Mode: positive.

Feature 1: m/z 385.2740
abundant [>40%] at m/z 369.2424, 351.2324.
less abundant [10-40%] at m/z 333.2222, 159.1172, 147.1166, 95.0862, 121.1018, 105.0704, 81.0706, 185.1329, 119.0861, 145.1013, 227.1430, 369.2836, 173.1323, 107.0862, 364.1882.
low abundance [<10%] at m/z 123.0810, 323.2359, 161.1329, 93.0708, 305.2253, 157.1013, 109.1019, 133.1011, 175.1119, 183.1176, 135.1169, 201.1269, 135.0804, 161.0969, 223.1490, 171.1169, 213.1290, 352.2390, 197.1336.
Best ion formula, uncertain: C25H37O3+. Estimated probability 0.78. RT = 283 s.
Assigned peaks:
81.0706 C6H9+
93.0708 C7H9+
95.0862 C7H11+
105.0704 C8H9+
107.0862 C8H11+
109.1019 C8H13+
119.0861 C9H11+
121.1018 C9H13+
123.0810 C8H11O+
133.1011 C10H13+
135.0804 C9H11O+
135.1169 C10H15+
145.1013 C11H13+
147.1166 C11H15+
157.1013 C12H13+
159.1172 C12H15+
161.0969 C11H13O+
161.1329 C12H17+
171.1169 C13H15+
173.1323 C13H17+
175.1119 C12H15O+
183.1176 C14H15+
185.1329 C14H17+
197.1336 C15H17+
201.1269 C14H17O+
223.1490 C17H19+
227.1430 C16H19O+
333.2222 C24H29O+ loss of CH8O2
351.2324 C24H31O2+ loss of CH6O
369.2424 C24H33O3+ loss of CH4

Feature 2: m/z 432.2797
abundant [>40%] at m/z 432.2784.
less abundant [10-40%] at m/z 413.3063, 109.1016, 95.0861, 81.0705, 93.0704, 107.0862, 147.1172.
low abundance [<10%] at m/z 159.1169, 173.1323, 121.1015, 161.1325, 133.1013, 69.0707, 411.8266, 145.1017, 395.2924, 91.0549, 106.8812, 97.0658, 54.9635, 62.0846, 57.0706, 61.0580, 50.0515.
Likely formula C24H40O5 ([M+Na]+, ion C24H40NaO5+). What was isolated is the M+1 isotope of that ion. Estimated probability 0.73. RT = 296 s

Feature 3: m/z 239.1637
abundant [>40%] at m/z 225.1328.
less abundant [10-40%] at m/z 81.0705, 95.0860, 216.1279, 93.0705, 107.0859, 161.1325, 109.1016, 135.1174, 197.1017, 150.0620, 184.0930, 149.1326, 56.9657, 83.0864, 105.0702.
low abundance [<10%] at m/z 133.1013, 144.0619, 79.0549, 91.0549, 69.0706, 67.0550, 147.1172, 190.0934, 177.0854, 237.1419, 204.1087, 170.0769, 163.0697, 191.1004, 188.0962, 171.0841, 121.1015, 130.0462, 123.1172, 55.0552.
Best ion formula, uncertain: C14H23O3+. RT = 298 s

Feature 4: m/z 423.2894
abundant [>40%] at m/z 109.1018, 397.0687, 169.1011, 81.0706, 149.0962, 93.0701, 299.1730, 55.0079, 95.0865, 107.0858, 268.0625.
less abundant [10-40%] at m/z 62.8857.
Best ion formula, uncertain: C28H39O3+. Estimated probability 0.77. RT = 302 s.
Assigned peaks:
81.0706 C6H9+
93.0701 C7H9+
95.0865 C7H11+
107.0858 C8H11+
109.1018 C8H13+
149.0962 C10H13O+
169.1011 C13H13+

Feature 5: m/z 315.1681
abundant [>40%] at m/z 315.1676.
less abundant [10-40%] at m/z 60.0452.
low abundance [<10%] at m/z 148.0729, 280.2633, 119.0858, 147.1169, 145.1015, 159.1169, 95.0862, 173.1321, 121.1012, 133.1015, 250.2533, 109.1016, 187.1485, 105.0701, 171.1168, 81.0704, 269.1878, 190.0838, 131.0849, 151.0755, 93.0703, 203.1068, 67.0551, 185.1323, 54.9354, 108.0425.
Best ion formula, uncertain: C16H24N2NaO3+. May be an in-source fragment. Estimated probability 0.82. RT = 311 s.
Assigned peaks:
60.0452 C2H6NO+
67.0551 C5H7+
81.0704 C6H9+
93.0703 C7H9+
95.0862 C7H11+
105.0701 C8H9+
108.0425 C4H7NNaO+
109.1016 C8H13+
119.0858 C9H11+
121.1012 C9H13+
131.0849 C10H11+
133.1015 C10H13+
145.1015 C11H13+
147.1169 C11H15+
148.0729 C7H11NNaO+
151.0755 C9H11O2+
159.1169 C12H15+
171.1168 C13H15+
173.1321 C13H17+
185.1323 C14H17+
187.1485 C14H19+
190.0838 C9H13NNaO2+
203.1068 C13H15O2+
315.1676 C16H24N2NaO3+ precursor

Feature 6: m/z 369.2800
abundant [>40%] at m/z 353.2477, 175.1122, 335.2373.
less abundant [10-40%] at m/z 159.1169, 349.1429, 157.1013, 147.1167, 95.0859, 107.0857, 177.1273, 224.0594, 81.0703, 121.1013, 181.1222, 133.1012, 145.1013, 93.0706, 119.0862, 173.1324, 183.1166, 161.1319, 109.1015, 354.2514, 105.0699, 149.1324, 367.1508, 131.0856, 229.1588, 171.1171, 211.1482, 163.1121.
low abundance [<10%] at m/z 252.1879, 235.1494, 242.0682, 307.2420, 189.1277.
Low-mass fragments fit 173.1324 C13H17+, 171.1171 C13H15+, 163.1121 C11H15O+, 159.1169 C12H15+, 157.1013 C12H13+, 149.1324 C11H17+, 147.1167 C11H15+, 145.1013 C11H13+, 133.1012 C10H13+, 131.0856 C10H11+, 121.1013 C9H13+, 119.0862 C9H11+, 109.1015 C8H13+, 107.0857 C8H11+, 105.0699 C8H9+, 95.0859 C7H11+, 93.0706 C7H9+, 81.0703 C6H9+. Ranked ion formulas (unconfirmed): C25H37O2+ 0.39. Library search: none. RT = 312 s

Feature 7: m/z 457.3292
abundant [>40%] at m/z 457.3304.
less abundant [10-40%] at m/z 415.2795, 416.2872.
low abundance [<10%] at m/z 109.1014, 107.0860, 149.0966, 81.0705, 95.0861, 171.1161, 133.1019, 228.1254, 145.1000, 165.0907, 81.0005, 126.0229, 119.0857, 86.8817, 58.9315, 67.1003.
Best ion formula, uncertain: C29H45O4+. A better scan would help confirm this. RT = 314 s

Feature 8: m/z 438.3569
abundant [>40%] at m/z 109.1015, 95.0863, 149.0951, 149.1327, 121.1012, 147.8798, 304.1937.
Best ion formula, uncertain: C26H48NO4+. Estimated probability 0.72. RT = 346 s.
Assigned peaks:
95.0863 C7H11+
109.1015 C8H13+
121.1012 C9H13+
149.1327 C11H17+

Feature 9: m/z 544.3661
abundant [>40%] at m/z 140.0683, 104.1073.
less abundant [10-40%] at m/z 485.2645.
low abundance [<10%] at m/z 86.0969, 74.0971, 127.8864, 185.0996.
Low-mass fragments fit 104.1073 C5H14NO+, 86.0969 C5H12N+, 74.0971 C4H12N+. Formula: undetermined. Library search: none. RT = 383 s

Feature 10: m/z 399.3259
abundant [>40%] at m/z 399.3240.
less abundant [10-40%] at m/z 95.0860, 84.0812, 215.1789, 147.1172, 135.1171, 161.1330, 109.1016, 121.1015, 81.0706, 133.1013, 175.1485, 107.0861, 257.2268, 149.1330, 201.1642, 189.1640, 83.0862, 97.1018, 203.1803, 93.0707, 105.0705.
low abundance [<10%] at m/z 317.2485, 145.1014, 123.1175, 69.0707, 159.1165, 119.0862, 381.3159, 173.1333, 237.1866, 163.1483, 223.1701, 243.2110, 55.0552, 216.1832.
Neutral losses: H2O to 381.3159. Low-mass fragments fit 173.1333 C13H17+, 163.1483 C12H19+, 161.1330 C12H17+, 149.1330 C11H17+, 147.1172 C11H15+, 145.1014 C11H13+, 135.1171 C10H15+, 133.1013 C10H13+, 123.1175 C9H15+, 121.1015 C9H13+, 119.0862 C9H11+, 109.1016 C8H13+, 107.0861 C8H11+, 105.0705 C8H9+, 97.1018 C7H13+, 95.0860 C7H11+, 93.0707 C7H9+, 84.0812 C5H10N+, 83.0862 C6H11+, 81.0706 C6H9+. Formula: undetermined. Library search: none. RT = 384 s

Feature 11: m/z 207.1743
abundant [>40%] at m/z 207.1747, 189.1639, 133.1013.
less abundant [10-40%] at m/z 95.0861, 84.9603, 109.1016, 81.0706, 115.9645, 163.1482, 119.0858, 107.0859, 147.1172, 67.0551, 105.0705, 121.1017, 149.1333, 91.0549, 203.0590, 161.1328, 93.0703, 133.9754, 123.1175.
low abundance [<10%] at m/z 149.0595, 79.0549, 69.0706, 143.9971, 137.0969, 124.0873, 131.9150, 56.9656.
Likely formula C14H22O ([M+H]+, ion C14H23O+). Estimated probability 0.72. RT = 390 s.
Assigned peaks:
67.0551 C5H7+
69.0706 C5H9+
79.0549 C6H7+
81.0706 C6H9+
91.0549 C7H7+
93.0703 C7H9+
95.0861 C7H11+
105.0705 C8H9+
107.0859 C8H11+
109.1016 C8H13+ loss of C6H10O
119.0858 C9H11+ loss of C5H12O
121.1017 C9H13+ loss of C5H10O
123.1175 C9H15+ loss of C5H8O
133.1013 C10H13+ loss of C4H10O
137.0969 C9H13O+ loss of C5H10
147.1172 C11H15+ loss of C3H8O
149.1333 C11H17+ loss of C3H6O
161.1328 C12H17+ loss of C2H6O
163.1482 C12H19+ loss of C2H4O
189.1639 C14H21+ loss of H2O
207.1747 C14H23O+ precursor

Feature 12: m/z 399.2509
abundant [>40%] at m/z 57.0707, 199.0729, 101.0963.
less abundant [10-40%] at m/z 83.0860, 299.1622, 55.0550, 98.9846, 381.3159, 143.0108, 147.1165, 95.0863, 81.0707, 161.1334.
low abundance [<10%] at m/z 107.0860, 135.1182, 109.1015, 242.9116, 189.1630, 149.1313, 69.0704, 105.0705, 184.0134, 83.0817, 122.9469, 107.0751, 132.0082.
Tentatively Tri(butoxyethyl)phosphate, CCCCOCCOP(=O)(OCCOCCCC)OCCOCCCC (C18H39O7P, [M+H]+). Estimated probability 0.65. RT = 391 s.
Possible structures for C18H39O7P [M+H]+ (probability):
Tri(butoxyethyl)phosphate, CCCCOCCOP(=O)(OCCOCCCC)OCCOCCCC, p=0.65
tris[2-(2-methylpropoxy)ethyl] phosphate, CC(C)COCCOP(=O)(OCCOCC(C)C)OCCOCC(C)C, p=0.03
tris(2-butan-2-yloxyethyl) phosphate, CCC(C)OCCOP(=O)(OCCOC(C)CC)OCCOC(C)CC, p=0.03
none of these, p=0.29
Assigned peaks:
55.0550 C4H7+
57.0707 C4H9+
69.0704 C5H9+
81.0707 C6H9+
83.0860 C6H11+
95.0863 C7H11+
98.9846 H4O4P+
101.0963 C6H13O+
105.0705 C8H9+
107.0860 C8H11+
109.1015 C8H13+
135.1182 C10H15+
143.0108 C2H8O5P+
147.1165 C11H15+
161.1334 C12H17+
199.0729 C6H16O5P+
299.1622 C12H28O6P+

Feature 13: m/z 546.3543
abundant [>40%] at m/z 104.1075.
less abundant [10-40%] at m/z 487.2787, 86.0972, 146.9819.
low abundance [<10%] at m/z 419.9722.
A weak lead: LPC 18:0, C26H54NO7P, [M+Na]+. Estimated probability 0.62. RT = 413 s.
Assigned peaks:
86.0972 C5H12N+
104.1075 C5H14NO+
146.9819 C2H5NaO4P+

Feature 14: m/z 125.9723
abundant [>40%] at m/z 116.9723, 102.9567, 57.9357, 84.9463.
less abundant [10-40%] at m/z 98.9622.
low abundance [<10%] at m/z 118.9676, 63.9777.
Reads as inorganic or metal-containing ion. Estimated probability 0.80. RT = 586 s

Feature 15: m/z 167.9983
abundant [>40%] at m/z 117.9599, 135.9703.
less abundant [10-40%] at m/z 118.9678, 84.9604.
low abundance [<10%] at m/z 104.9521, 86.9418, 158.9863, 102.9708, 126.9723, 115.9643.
Reads as inorganic or metal-containing ion. Estimated probability 0.80. RT = 719 s

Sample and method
Sample origin: Rattus norvegicus
Instrument: Q Exactive
Time: time point 4
Latitude and longitude as deposited: 42.06 N, 87.67 W
Extract: methanol-water methanol-water (1:1)
Strain: Sprague Dawley
Treatment: prebiotic diet (GOS and polydextrose)
Method: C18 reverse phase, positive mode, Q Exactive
Sleep: sleep deprivation
Material: feces
Dataset: ONR Primary - Stool and Plasma
Accession: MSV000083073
